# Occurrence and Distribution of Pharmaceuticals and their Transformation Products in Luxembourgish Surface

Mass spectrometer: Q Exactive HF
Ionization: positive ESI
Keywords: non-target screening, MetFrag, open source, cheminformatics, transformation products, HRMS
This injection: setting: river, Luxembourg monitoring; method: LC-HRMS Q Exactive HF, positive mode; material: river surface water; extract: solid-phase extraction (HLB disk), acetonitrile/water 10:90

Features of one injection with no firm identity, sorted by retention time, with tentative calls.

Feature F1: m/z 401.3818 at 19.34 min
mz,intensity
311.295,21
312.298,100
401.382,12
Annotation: The ion is C24H50NO3+. The selected precursor is its M+1 isotope peak.

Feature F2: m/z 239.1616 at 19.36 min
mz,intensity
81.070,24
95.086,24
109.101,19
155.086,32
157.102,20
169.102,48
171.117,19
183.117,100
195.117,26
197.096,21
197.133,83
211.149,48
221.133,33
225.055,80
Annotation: Not annotated.

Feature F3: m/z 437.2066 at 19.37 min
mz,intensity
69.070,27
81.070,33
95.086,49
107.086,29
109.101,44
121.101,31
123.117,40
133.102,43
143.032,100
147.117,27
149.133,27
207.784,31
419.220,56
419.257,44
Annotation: Low-mass fragments fit 149.133 C11H17+, 147.117 C11H15+, 133.102 C10H13+, 123.117 C9H15+, 121.101 C9H13+, 109.101 C8H13+, 107.086 C8H11+, 95.086 C7H11+, 81.070 C6H9+, 69.070 C5H9+.

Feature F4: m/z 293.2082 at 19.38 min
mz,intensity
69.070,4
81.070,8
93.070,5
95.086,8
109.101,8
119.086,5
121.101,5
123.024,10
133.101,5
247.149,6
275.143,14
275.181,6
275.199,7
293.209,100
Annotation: Best ion formula, uncertain: C16H30NaO3+. This ion alone may not settle the call.
Peaks: m/z 293.209 C16H30NaO3+ (precursor) | m/z 275.199 C16H28NaO2+ | m/z 133.101 C10H13+ | m/z 121.101 C9H13+ | m/z 119.086 C9H11+ | m/z 109.101 C8H13+ | m/z 95.086 C7H11+ | m/z 93.070 C7H9+ | m/z 81.070 C6H9+ | m/z 69.070 C5H9+

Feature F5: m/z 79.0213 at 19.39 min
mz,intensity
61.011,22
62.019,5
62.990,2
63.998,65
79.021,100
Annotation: C2H6OS, seen as [M+H]+; assigned to Dimethyl sulfoxide, C[S+](C)[O-].
Peaks: m/z 79.021 C2H7OS+ (precursor) | m/z 61.011 C2H5S+
Candidates for C2H6OS [M+H]+, with the chance of each: 90% Dimethyl sulfoxide, C[S+](C)[O-] | 10% something else

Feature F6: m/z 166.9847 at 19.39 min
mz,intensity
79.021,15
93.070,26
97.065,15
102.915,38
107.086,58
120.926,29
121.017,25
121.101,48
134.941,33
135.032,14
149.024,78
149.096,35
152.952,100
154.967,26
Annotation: Reads as inorganic or metal-containing ion. This scan alone may not settle the call.

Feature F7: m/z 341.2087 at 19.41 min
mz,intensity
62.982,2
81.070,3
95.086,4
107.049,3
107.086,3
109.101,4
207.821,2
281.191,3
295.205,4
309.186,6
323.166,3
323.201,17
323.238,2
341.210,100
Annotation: Likely formula C20H30O3 ([M+Na]+, ion C20H30NaO3+).

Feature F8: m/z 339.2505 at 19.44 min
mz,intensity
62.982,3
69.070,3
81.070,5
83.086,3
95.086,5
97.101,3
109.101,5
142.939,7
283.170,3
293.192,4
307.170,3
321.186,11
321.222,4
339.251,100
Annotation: Best ion formula, uncertain: C18H36NaO4+. This scan alone may not settle the call.

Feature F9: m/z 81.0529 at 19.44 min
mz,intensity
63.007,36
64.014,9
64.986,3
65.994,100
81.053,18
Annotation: Best ion formula, uncertain: C5H6N+. The selected precursor is its M+1 isotope peak.

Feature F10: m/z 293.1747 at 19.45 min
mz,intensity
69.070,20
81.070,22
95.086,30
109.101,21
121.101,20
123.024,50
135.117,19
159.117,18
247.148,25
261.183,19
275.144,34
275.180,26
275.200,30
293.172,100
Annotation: Best ion formula, uncertain: C17H25O4+.
Peaks: m/z 293.172 C17H25O4+ (precursor) | m/z 159.117 C12H15+ | m/z 135.117 C10H15+ | m/z 121.101 C9H13+ | m/z 109.101 C8H13+ | m/z 95.086 C7H11+ | m/z 81.070 C6H9+ | m/z 69.070 C5H9+

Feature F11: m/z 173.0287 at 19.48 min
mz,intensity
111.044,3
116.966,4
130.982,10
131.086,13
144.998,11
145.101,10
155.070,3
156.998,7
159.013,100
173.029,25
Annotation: Mass differences fit C2H4 to 144.998.

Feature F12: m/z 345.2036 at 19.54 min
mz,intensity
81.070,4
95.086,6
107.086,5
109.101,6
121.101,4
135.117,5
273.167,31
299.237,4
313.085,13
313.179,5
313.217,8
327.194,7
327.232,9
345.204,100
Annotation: Likely formula C19H30O4 ([M+Na]+, ion C19H30NaO4+). This scan alone may not settle the call.
Peaks: m/z 345.204 C19H30NaO4+ (precursor) | m/z 327.194 C19H28NaO3+ | m/z 313.179 C18H26NaO3+ | m/z 135.117 C10H15+ | m/z 121.101 C9H13+ | m/z 109.101 C8H13+ | m/z 107.086 C8H11+ | m/z 95.086 C7H11+ | m/z 81.070 C6H9+

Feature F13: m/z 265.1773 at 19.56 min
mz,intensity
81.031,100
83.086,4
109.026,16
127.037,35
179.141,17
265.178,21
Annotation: Candidate ion formulas, none certain: C14H26NaO3+ (82% of fragment height).

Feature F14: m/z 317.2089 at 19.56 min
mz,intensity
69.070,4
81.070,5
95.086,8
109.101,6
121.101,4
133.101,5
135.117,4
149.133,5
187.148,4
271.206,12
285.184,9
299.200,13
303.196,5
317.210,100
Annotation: Likely formula C18H30O3 ([M+Na]+, ion C18H30NaO3+).
Peaks: m/z 317.210 C18H30NaO3+ (precursor) | m/z 187.148 C14H19+ | m/z 149.133 C11H17+ | m/z 135.117 C10H15+ | m/z 133.101 C10H13+ | m/z 121.101 C9H13+ | m/z 109.101 C8H13+ | m/z 95.086 C7H11+ | m/z 81.070 C6H9+ | m/z 69.070 C5H9+

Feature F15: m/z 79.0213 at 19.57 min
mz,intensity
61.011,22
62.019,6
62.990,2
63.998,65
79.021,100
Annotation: C2H6OS, seen as [M+H]+; assigned to Dimethyl sulfoxide, C[S+](C)[O-].
Peaks: m/z 79.021 C2H7OS+ (precursor) | m/z 61.011 C2H5S+
Candidates for C2H6OS [M+H]+, with the chance of each: 90% Dimethyl sulfoxide, C[S+](C)[O-] | 10% something else

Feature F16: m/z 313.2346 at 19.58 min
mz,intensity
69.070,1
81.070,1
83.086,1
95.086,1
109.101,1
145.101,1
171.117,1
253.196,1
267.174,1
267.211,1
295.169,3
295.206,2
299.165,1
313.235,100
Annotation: The ion is C16H34NaO4+. This ion alone may not settle the call.

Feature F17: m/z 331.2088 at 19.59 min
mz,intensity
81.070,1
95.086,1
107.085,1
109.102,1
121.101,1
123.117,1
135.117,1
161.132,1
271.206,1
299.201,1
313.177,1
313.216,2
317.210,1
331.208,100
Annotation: Best ion formula, uncertain: C13H27N6O4+. This spectrum alone may not be enough to confirm it.
Peaks: m/z 331.208 C13H27N6O4+ (precursor) | m/z 123.117 C9H15+ | m/z 121.101 C9H13+ | m/z 109.102 C8H13+ | m/z 107.085 C8H11+ | m/z 95.086 C7H11+ | m/z 81.070 C6H9+

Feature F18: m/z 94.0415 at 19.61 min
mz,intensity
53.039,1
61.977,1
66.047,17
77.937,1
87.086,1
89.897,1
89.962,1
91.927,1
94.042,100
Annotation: Mass differences fit CO to 66.047. Low-mass fragments fit 53.039 C4H5+.

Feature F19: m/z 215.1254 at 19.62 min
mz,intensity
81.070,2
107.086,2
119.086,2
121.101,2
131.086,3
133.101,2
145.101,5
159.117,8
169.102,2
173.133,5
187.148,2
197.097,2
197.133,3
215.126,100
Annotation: No confident match or formula.

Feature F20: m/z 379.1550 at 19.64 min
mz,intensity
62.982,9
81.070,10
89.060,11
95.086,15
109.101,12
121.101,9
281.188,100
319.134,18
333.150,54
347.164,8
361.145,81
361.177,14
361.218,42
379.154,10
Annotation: Mass differences fit H2O to 361.145, CH2O2 to 333.150, C2H4O2 to 319.134. Low-mass fragments fit 121.101 C9H13+, 109.101 C8H13+, 95.086 C7H11+, 89.060 C4H9O2+, 81.070 C6H9+.

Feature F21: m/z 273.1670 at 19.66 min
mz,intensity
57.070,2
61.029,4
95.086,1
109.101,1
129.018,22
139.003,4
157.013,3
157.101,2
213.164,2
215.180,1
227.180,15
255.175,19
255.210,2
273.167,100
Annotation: Low-mass fragments fit 157.101 C12H13+, 95.086 C7H11+, 61.029 C2H5O2+, 57.070 C4H9+.

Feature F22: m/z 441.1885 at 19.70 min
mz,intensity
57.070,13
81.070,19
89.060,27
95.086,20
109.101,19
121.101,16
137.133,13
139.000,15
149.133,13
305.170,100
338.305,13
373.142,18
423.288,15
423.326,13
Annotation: Best ion formula, uncertain: C23H30NaO7+. This scan alone may not settle the call.
Peaks: m/z 149.133 C11H17+ | m/z 139.000 C4H4NaO4+ | m/z 137.133 C10H17+ | m/z 121.101 C9H13+ | m/z 109.101 C8H13+ | m/z 95.086 C7H11+ | m/z 89.060 C4H9O2+ | m/z 81.070 C6H9+ | m/z 57.070 C4H9+

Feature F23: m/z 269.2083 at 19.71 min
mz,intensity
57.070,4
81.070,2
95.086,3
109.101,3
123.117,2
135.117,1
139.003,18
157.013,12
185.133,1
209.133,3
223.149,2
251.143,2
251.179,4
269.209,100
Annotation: The ion is C14H30NaO3+. This ion alone may not settle the call.

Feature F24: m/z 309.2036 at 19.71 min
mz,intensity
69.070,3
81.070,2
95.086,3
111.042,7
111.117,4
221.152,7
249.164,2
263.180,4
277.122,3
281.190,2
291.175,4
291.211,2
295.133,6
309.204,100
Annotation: Likely formula C16H30O4 ([M+Na]+, ion C16H30NaO4+).
Peaks: m/z 309.204 C16H30NaO4+ (precursor) | m/z 221.152 C12H22NaO2+ | m/z 111.117 C8H15+ | m/z 111.042 C4H8NaO2+ | m/z 95.086 C7H11+ | m/z 81.070 C6H9+ | m/z 69.070 C5H9+
Candidates for C16H30O4 [M+Na]+, with the chance of each: 18% 2,2,4-Trimethyl-1,3-pentadienol diisobutyrate, CC(C)C(=O)OCC(C)(C)C(OC(=O)C(C)C)C(C)C | 6% 3-butanoyloxydodecanoic acid, CCCCCCCCCC(CC(=O)O)OC(=O)CCC | 4% (3-butanoyloxy-2,2,4-trimethylpentyl) butanoate, CCCC(=O)OCC(C)(C)C(OC(=O)CCC)C(C)C | 72% something else

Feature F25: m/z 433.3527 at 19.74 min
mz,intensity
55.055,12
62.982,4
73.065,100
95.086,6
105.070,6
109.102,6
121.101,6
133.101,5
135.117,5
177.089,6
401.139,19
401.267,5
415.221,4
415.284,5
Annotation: Best ion formula, uncertain: C24H49O6+. This ion alone may not settle the call.
Peaks: m/z 135.117 C10H15+ | m/z 133.101 C10H13+ | m/z 121.101 C9H13+ | m/z 109.102 C8H13+ | m/z 105.070 C8H9+ | m/z 95.086 C7H11+ | m/z 73.065 C4H9O+ | m/z 55.055 C4H7+

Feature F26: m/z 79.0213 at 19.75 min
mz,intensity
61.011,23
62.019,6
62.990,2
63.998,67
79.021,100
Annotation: C2H6OS, seen as [M+H]+; assigned to Dimethyl sulfoxide, C[S+](C)[O-].
Peaks: m/z 79.021 C2H7OS+ (precursor) | m/z 61.011 C2H5S+
Candidates for C2H6OS [M+H]+, with the chance of each: 90% Dimethyl sulfoxide, C[S+](C)[O-] | 10% something else

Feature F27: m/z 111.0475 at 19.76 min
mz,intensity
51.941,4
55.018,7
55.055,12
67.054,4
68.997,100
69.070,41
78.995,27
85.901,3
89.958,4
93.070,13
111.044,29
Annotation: No annotation.

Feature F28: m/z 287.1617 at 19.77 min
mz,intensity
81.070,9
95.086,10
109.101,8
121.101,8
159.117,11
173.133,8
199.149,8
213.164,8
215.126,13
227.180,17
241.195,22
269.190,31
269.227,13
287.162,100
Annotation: Low-mass fragments fit 173.133 C13H17+, 159.117 C12H15+, 121.101 C9H13+, 109.101 C8H13+, 95.086 C7H11+, 81.070 C6H9+.

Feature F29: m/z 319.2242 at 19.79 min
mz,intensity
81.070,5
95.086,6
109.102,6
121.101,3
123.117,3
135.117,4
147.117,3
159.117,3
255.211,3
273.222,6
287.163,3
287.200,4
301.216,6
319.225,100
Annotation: Likely formula C18H32O3 ([M+Na]+, ion C18H32NaO3+).
Peaks: m/z 319.225 C18H32NaO3+ (precursor) | m/z 287.200 C17H28NaO2+ | m/z 159.117 C12H15+ | m/z 147.117 C11H15+ | m/z 135.117 C10H15+ | m/z 123.117 C9H15+ | m/z 121.101 C9H13+ | m/z 109.102 C8H13+ | m/z 95.086 C7H11+ | m/z 81.070 C6H9+
